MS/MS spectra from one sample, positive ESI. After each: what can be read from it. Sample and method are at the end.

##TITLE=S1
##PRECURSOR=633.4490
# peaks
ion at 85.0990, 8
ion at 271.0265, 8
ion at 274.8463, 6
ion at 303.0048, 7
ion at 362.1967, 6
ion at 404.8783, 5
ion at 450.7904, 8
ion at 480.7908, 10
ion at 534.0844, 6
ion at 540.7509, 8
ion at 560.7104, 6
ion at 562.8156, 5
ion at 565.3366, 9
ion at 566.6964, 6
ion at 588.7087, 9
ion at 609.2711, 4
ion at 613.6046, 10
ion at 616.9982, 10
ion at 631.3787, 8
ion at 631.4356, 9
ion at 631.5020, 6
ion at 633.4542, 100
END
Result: Best ion formula, uncertain: C32H66NaO10+. Another ion of the same compound would help confirm this. Retention time: 437 s.

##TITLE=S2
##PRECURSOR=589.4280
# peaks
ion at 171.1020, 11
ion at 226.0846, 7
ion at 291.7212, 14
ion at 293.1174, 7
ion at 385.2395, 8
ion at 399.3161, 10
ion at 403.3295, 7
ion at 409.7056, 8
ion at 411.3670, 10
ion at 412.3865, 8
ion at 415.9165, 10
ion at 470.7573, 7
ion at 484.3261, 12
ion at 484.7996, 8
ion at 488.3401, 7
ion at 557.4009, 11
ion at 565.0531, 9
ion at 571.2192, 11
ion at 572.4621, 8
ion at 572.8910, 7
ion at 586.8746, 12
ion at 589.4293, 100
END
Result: Best ion formula, uncertain: C30H62NaO9+. Another ion of the same compound would help confirm this. Retention time: 438 s.

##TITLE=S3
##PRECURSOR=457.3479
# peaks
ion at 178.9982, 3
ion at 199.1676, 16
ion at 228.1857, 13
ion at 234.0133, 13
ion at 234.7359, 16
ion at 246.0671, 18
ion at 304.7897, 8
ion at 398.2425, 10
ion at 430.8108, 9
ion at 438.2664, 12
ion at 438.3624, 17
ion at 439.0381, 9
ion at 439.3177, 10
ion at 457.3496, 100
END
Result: Best ion formula, uncertain: C24H50NaO6+. Another ion of the same compound would help confirm this. Retention time: 441 s.

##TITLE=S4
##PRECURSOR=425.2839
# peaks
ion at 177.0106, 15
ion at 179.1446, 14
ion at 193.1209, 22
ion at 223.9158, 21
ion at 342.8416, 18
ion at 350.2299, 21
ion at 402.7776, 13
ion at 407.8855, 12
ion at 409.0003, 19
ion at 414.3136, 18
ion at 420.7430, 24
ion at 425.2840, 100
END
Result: Composition C22H42NaO6+; not identified further. Another ion of the same compound would help confirm this. Some main peaks are unassigned, so the spectrum may be mixed. Retention time: 442 s.

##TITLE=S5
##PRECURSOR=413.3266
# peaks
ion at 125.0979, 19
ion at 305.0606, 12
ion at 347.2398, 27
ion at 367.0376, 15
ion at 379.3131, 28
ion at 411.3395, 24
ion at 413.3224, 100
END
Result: Composition C22H46NaO5+; not identified further. Another ion of the same compound would help confirm this. Retention time: 444 s.

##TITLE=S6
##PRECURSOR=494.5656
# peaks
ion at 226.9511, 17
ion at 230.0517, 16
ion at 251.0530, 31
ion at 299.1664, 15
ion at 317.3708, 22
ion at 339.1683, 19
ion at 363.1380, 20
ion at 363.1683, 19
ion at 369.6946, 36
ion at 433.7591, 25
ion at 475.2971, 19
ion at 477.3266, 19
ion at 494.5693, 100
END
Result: Best ion formula, uncertain: C34H72N+. A better scan would help confirm this. Some main peaks are unassigned, so the spectrum may be mixed. Retention time: 449 s.

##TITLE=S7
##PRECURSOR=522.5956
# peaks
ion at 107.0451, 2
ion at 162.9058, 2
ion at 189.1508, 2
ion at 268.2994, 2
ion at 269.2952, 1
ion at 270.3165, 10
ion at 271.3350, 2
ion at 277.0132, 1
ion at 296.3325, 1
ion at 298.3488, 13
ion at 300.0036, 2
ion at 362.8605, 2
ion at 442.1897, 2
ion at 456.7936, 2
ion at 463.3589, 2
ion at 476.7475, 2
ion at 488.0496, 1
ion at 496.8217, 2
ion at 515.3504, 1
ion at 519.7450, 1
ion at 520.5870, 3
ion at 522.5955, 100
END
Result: Best ion formula, uncertain: C36H76N+. Retention time: 452 s.

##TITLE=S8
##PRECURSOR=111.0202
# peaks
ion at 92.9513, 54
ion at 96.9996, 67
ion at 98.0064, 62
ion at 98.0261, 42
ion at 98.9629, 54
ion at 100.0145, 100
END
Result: Best ion formula, uncertain: C2H8O3P+. A better scan would help confirm this. Some main peaks are unassigned, so the spectrum may be mixed. Retention time: 454 s.

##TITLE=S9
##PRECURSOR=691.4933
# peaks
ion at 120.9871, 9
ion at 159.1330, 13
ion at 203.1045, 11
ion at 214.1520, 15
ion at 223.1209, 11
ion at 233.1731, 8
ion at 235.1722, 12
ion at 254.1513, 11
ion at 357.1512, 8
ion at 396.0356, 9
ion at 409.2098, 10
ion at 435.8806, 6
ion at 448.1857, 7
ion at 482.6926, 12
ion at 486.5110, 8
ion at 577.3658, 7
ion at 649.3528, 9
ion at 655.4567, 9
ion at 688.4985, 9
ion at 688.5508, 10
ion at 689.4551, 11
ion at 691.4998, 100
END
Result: Best ion formula, uncertain: C35H72NaO11+. Another ion of the same compound would help confirm this. Retention time: 455 s.

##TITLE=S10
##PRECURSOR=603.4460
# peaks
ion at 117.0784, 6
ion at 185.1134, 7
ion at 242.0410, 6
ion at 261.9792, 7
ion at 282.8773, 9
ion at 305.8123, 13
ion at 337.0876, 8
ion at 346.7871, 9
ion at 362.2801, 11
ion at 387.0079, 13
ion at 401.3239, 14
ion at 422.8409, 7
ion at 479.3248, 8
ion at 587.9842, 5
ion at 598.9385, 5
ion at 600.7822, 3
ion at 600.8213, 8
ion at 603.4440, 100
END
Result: Composition C31H64NaO9+; not identified further. Another ion of the same compound would help confirm this. Retention time: 457 s.

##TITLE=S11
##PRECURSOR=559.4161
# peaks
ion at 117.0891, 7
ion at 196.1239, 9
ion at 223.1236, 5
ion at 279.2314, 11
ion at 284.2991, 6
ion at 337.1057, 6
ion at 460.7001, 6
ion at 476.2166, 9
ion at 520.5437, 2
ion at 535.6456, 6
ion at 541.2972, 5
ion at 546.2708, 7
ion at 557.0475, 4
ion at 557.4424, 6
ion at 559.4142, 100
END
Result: Composition C29H60NaO8+; not identified further. Another ion of the same compound would help confirm this. Retention time: 460 s.

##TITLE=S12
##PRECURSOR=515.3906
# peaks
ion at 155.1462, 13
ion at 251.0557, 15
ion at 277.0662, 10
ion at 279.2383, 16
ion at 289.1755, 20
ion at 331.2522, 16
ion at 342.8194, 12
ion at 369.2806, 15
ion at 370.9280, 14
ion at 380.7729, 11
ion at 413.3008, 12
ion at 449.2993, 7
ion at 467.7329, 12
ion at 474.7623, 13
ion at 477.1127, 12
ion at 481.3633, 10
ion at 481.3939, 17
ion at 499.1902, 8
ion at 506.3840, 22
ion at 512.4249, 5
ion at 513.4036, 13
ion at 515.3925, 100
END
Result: Composition C27H56NaO7+; not identified further. Another ion of the same compound would help confirm this. Retention time: 461 s.

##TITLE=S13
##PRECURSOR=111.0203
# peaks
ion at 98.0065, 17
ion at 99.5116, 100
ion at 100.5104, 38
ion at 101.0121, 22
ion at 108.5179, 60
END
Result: Composition C2H8O3P+; not identified further. A better scan would help confirm this. Some main peaks are unassigned, so the spectrum may be mixed. Retention time: 468 s.

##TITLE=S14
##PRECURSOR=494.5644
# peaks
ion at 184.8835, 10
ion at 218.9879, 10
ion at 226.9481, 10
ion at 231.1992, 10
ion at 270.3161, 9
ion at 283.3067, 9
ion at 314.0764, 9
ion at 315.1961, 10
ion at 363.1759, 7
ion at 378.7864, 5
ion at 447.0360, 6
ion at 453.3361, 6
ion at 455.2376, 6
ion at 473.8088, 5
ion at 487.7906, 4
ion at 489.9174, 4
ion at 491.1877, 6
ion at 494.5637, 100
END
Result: Best ion formula, uncertain: C34H72N+. A better scan would help confirm this. Retention time: 478 s.

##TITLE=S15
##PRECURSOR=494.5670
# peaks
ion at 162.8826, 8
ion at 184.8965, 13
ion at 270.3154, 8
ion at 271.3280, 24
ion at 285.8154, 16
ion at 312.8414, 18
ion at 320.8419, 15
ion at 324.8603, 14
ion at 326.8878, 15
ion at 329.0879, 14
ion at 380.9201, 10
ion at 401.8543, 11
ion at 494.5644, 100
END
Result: Best ion formula, uncertain: C34H72N+. A better scan would help confirm this. Some main peaks are unassigned, so the spectrum may be mixed. Retention time: 512 s.

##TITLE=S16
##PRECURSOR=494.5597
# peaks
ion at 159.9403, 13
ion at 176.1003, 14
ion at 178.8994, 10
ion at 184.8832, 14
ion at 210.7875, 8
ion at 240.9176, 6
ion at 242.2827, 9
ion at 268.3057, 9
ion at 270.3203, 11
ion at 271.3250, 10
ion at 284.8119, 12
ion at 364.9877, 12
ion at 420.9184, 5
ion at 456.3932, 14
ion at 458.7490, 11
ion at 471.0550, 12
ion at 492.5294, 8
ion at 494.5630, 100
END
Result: Best ion formula, uncertain: C34H72N+. A better scan would help confirm this. Some main peaks are unassigned, so the spectrum may be mixed. Retention time: 513 s.

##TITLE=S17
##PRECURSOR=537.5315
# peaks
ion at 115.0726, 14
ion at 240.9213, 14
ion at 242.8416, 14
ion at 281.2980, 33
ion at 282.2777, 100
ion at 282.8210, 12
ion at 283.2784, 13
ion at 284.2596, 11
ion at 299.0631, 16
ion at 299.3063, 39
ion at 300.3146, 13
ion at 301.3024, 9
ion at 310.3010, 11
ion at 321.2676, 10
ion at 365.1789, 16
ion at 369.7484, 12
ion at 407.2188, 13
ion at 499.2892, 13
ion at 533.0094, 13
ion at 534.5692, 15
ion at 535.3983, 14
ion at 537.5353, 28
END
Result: Best ion formula, uncertain: C34H69N2O2+. Confidence 0.58. Retention time: 529 s.
Annotated peaks: 281.2980 C18H37N2+ | 282.2777 C18H36NO+ | 284.2596 C17H34NO2+ | 299.3063 C18H39N2O+ | 537.5353 C34H69N2O2+ (precursor)
Possible structures for C34H68N2O2 [M+H]+ (probability): 0.38 N-[2-(hexadecanoylamino)ethyl]hexadecanamide, CCCCCCCCCCCCCCCC(=O)NCCNC(=O)CCCCCCCCCCCCCCC | 0.62 other

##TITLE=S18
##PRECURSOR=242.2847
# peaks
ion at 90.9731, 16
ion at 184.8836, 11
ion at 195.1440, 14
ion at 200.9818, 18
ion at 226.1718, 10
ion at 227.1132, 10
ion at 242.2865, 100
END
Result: Best ion formula, uncertain: C16H36N+. Retention time: 529 s.

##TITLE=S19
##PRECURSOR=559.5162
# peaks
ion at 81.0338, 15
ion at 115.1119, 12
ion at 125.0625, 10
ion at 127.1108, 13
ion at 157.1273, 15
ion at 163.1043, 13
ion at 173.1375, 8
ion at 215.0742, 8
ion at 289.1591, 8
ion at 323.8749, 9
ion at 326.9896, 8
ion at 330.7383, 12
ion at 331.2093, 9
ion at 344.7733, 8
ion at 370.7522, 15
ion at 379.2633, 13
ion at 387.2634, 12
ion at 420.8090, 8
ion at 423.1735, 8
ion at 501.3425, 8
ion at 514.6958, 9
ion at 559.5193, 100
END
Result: Best ion formula, uncertain: C34H68N2NaO2+. Another ion of the same compound would help confirm this. Retention time: 531 s.

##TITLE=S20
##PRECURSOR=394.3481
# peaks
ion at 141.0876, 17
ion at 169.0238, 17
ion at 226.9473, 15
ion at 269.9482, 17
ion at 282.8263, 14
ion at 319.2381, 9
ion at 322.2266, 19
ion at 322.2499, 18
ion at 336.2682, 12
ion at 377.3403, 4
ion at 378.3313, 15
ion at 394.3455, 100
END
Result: Best ion formula, uncertain: C28H44N+. A better scan would help confirm this. Retention time: 541 s.

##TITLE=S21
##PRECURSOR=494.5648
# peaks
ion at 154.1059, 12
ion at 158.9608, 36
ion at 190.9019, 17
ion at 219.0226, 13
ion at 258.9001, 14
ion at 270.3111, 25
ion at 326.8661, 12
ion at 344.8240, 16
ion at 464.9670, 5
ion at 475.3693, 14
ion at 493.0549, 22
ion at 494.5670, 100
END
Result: Best ion formula, uncertain: C34H72N+. A better scan would help confirm this. Retention time: 544 s.

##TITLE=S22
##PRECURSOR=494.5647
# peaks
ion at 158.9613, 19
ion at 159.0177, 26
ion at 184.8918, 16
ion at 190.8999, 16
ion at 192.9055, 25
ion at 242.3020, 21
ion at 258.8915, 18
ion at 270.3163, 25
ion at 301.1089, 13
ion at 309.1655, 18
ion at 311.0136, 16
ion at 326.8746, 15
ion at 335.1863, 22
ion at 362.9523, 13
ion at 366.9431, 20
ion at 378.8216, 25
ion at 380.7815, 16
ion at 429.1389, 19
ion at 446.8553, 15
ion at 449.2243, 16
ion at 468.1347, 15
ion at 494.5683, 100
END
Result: Best ion formula, uncertain: C34H72N+. A better scan would help confirm this. Some main peaks are unassigned, so the spectrum may be mixed. Retention time: 588 s.

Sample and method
MS platform: maXis
Sample: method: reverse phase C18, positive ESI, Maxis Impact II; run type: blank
Project: Lululemon clothes study
Accession: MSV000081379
